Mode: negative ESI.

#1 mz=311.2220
149.097; 100 [C10H13O-]
247.170; 49 [C16H23O2-]
Interpretation: Composition C18H31O4-; not identified further. A better scan would help confirm this. Confidence 0.91. Eluted at 5.7 min. Collision energy 30.

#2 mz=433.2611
145.029; 100 [C9H5O2-]
117.034; 23 [C8H5O-]
341.245; 18
Interpretation: Tentative composition C25H37O6-. Confidence 0.59. Eluted at 5.8 min. Collision energy 30.

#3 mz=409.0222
314.044; 100 [C16H10O7-•]
299.022; 46
Interpretation: Ion C17H13O10S-, likely [M-H]- of C17H14O10S; structure open. Confidence 0.99. Eluted at 5.8 min. Collision energy 30.

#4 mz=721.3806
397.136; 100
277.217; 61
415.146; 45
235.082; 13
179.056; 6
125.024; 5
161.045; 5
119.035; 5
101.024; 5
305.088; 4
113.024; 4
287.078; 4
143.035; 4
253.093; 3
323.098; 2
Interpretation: By mass alone: 125.024 C6H5O3-. Tentative formulas, best first: C38H57O13-, score 0.48. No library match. The spectrum may be mixed. Eluted at 6.2 min. Collision energy 30.

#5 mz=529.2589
461.254; 100 [C26H37O7-]
429.230; 12
179.035; 4
Interpretation: Tentative composition C27H42ClO8-. This ion alone may not settle the call. Confidence 0.71. Eluted at 6.1 min. Collision energy 30.

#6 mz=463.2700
463.270; 100 [C26H39O7- precursor]
431.243; 47 [C25H35O6-]
179.035; 43 [C9H7O4-]
135.045; 42 [C8H7O2-]
161.024; 39 [C9H5O3-]
134.037; 23 [C8H6O2-•]
175.041; 22
295.225; 14
133.029; 10 [C8H5O2-]
Interpretation: Tentative composition C26H39O7-. A better scan would help confirm this. Confidence 0.80. Eluted at 6.0 min. Collision energy 30.

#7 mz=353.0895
191.056; 100 [C7H11O6-]
175.431; 26
Interpretation: [M-H]- of C16H18O9; probably Chlorogenic Acid, O=C(C=Cc1ccc(O)c(O)c1)OC1CC(O)(C(=O)O)CC(O)C1O or a near isomer. A better scan would help confirm this. Confidence 0.70. Eluted at 6.0 min. Collision energy 30.
Possible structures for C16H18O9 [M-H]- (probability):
  Chlorogenic Acid, O=C(C=Cc1ccc(O)c(O)c1)OC1CC(O)(C(=O)O)CC(O)C1O, p=0.19
  none of these, p=0.81

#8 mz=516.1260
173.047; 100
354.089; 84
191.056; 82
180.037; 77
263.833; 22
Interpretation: Tentative composition C25H23O12-. What was isolated is the M+1 isotope of that ion. Eluted at 5.6 min. Collision energy 30.

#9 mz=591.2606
152.996; 100 [C3H6O5P-]
591.254; 83 [C27H44O12P- precursor]
275.201; 57 [C18H27O2-]
315.048; 38 [C9H16O10P-]
241.012; 24 [C6H10O8P-]
Interpretation: A weak lead: LPI 18:4, C27H45O12P, [M-H]-. Confidence 0.52. Eluted at 6.1 min. Collision energy 30.

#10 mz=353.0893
191.057; 100 [C7H11O6- quinate]
183.013; 43
Interpretation: [M-H]- of C16H18O9, probably Chlorogenic Acid, O=C(C=Cc1ccc(O)c(O)c1)OC1CC(O)(C(=O)O)CC(O)C1O. Confidence 0.77. Eluted at 5.7 min. Collision energy 30.
Possible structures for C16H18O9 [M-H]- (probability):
  Chlorogenic Acid, O=C(C=Cc1ccc(O)c(O)c1)OC1CC(O)(C(=O)O)CC(O)C1O, p=0.77
  none of these, p=0.23

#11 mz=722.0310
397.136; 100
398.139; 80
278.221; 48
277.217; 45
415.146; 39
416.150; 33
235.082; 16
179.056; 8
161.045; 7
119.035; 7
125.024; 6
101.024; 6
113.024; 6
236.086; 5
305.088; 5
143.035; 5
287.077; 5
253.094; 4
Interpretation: By mass alone: 125.024 C6H5O3-, 119.035 C4H7O4-, 113.024 C5H5O3-, 101.024 C4H5O3-. No confident formula. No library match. The spectrum may be mixed. Eluted at 6.2 min. Collision energy 30.

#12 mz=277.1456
205.160; 100 [C14H21O-]
233.155; 36 [C15H21O2-]
Interpretation: Ion C16H21O4-, likely [M-H]- of C16H22O4; structure open. Confidence 0.95. Eluted at 5.7 min. Collision energy 30.
Possible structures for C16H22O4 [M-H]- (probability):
  CC1(C)CCCC2(C)C3C(=CCC12)C(=O)OC3OC=O, p=0.12
  Octyl hydrogen phthalate, CCCCCCCCOC(=O)c1ccccc1C(=O)O, p=0.03
  CC1=C(C(=O)C(=O)O)C(C)(C=O)CC2CC(C)(C)CC12, p=0.03
  none of these, p=0.82

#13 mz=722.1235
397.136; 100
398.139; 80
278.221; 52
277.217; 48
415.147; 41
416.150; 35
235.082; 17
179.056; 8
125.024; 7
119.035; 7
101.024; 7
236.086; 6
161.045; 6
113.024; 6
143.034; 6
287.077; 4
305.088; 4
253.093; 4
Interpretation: By mass alone: 161.045 C6H9O5-, 125.024 C6H5O3-, 119.035 C4H7O4-, 113.024 C5H5O3-, 101.024 C4H5O3-. No confident formula. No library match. The spectrum may be mixed. Eluted at 6.2 min. Collision energy 30.

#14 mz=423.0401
328.058; 100 [C17H12O7-•]
313.035; 80 [C16H9O7-]
343.084; 42
Interpretation: Ion C18H15O10S-, likely [M-H]- of C18H16O10S; structure open. Confidence 0.98. Eluted at 5.8 min. Collision energy 30.
Possible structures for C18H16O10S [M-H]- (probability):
  Mikanin 3-O-sulfate, COc1ccc(-c2oc3cc(OC)c(OC)c(O)c3c(=O)c2OS(=O)(=O)O)cc1, p=0.06
  Quercetin 7,3',4'-trimethyl ether 3-sulfate, COc1cc(O)c2c(=O)c(OS(=O)(=O)O)c(-c3ccc(OC)c(OC)c3)oc2c1, p=0.04
  COc1ccc(-c2oc3cc(OS(=O)(=O)O)c(OC)c(O)c3c(=O)c2OC)cc1 (in silico), p=0.04
  none of these, p=0.86

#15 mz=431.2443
145.029; 100 [C9H5O2-]
163.040; 29 [C9H7O3-]
Interpretation: Composition C25H35O6-; not identified further. A better scan would help confirm this. Confidence 0.97. Eluted at 5.7 min. Collision energy 30.

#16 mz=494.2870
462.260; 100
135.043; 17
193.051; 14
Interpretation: Tentative composition C27H41O8-. What was isolated is the M+1 isotope of that ion. Eluted at 6.0 min. Collision energy 30.

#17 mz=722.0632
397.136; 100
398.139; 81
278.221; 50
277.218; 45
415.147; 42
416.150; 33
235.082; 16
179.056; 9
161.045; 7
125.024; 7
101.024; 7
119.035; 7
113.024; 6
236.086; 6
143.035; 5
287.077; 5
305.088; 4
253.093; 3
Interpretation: By mass alone: 143.035 C6H7O4-, 125.024 C6H5O3-, 119.035 C4H7O4-, 113.024 C5H5O3-, 101.024 C4H5O3-. No confident formula. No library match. The spectrum may be mixed. Eluted at 6.2 min. Collision energy 30.

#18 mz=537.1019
375.069; 100 [C16H16NaO9-]
201.014; 34
Interpretation: [M+Na-2H]- of C25H24O12, probably 3,4-di-O-caffeoylquinic acid, O=C(C=Cc1ccc(O)c(O)c1)OC1CC(O)(C(=O)O)CC(O)C1OC(=O)C=Cc1ccc(O)c(O)c1. This ion alone may not settle the call. Confidence 0.74. Eluted at 5.6 min. Collision energy 30.

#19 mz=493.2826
461.257; 100
429.228; 40 [C25H33O6-]
161.024; 37 [C9H5O3-]
193.051; 18 [C10H9O4-]
175.040; 15 [C10H7O3-]
135.044; 12 [C8H7O2-]
179.034; 12
285.206; 9
Interpretation: Ion C27H41O8-, likely [M-H]- of C27H42O8; structure open. Confidence 0.71. Eluted at 6.0 min. Collision energy 30.

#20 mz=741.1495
165.020; 100 [C8H5O4-]
313.070; 20
Interpretation: [M-H]- of C38H30O16; best candidate, uncertain: O=C(O)c1ccc(C(=O)OCCOC(=O)c2ccc(C(=O)OCCOC(=O)c3ccc(C(=O)OCCOC(=O)c4ccc(C(=O)O)cc4)cc3)cc2)cc1. A better scan would help confirm this. Confidence 0.51. Eluted at 6.0 min. Collision energy 30.
Possible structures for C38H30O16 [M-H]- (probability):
  O=C(O)c1ccc(C(=O)OCCOC(=O)c2ccc(C(=O)OCCOC(=O)c3ccc(C(=O)OCCOC(=O)c4ccc(C(=O)O)cc4)cc3)cc2)cc1, p=0.51
  none of these, p=0.49

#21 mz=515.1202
191.055; 100 [C7H11O6- quinate]
179.035; 91 [C9H7O4- caffeate]
173.046; 50 [C7H9O5-]
353.088; 27 [C16H17O9-]
135.044; 14
161.027; 13
Interpretation: [M-H]- of C25H24O12, probably 3,4-di-O-caffeoylquinic acid, O=C(C=Cc1ccc(O)c(O)c1)OC1CC(O)(C(=O)O)CC(O)C1OC(=O)C=Cc1ccc(O)c(O)c1. Confidence 0.70. Eluted at 6.0 min. Collision energy 30.
Possible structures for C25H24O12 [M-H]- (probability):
  3,4-di-O-caffeoylquinic acid, O=C(C=Cc1ccc(O)c(O)c1)OC1CC(O)(C(=O)O)CC(O)C1OC(=O)C=Cc1ccc(O)c(O)c1, p=0.70
  Isochlorogenic acid A, O=C(C=Cc1ccc(O)c(O)c1)OC1CC(O)(C(=O)O)CC(OC(=O)C=Cc2ccc(O)c(O)c2)C1O, p=0.05
  none of these, p=0.25

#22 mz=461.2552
461.252; 100 [C26H37O7- precursor]
135.045; 87 [C8H7O2-]
161.024; 76 [C9H5O3-]
179.035; 57 [C9H7O4-]
429.232; 45
134.038; 40 [C8H6O2-•]
133.030; 36 [C8H5O2-]
293.210; 35
175.039; 21 [C10H7O3-]
Interpretation: Tentative composition C26H37O7-. Confidence 0.51. Eluted at 6.0 min. Collision energy 30.

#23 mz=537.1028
375.070; 100 [C16H16NaO9-]
201.017; 38 [C9H6NaO4-]
Interpretation: [M+Na-2H]- of C25H24O12, probably 3,4-di-O-caffeoylquinic acid, O=C(C=Cc1ccc(O)c(O)c1)OC1CC(O)(C(=O)O)CC(O)C1OC(=O)C=Cc1ccc(O)c(O)c1. This ion alone may not settle the call. Confidence 0.74. Eluted at 6.0 min. Collision energy 30.

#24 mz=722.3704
397.136; 100
398.139; 77 [C25H20NO4-]
278.221; 51
277.217; 45 [C18H29O2-]
415.146; 41
416.150; 32 [C23H20N4O4-•]
235.082; 16
179.056; 8
101.024; 7 [C4H5O3-]
119.034; 7 [C4H7O4-]
125.024; 7 [C6H5O3-]
161.045; 7
236.086; 6
143.034; 5 [C6H7O4-]
113.024; 5 [C5H5O3-]
305.088; 5
287.077; 4 [C13H11N4O4-]
253.093; 4
Interpretation: Tentative composition C45H48N5O4-. A better scan would help confirm this. Confidence 0.79. Eluted at 6.2 min. Collision energy 30.

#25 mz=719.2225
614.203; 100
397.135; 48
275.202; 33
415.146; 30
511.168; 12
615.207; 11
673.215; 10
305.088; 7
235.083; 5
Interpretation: Tentative formulas, best first: C35H35N4O13-, score 0.17. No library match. The spectrum may be mixed. Eluted at 6.1 min. Collision energy 30.

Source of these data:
Source: Ipomoea batatas
MS platform: Shimadzu LCMS-9030
Material: leaves
Strain: Atacama
Extract: 80% methanol
Method: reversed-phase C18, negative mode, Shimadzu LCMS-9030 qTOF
Run details: chromatography: Reversed phase; Shim pack Velox C18 (100 x 2.1 mm, 2.7 um)
Title: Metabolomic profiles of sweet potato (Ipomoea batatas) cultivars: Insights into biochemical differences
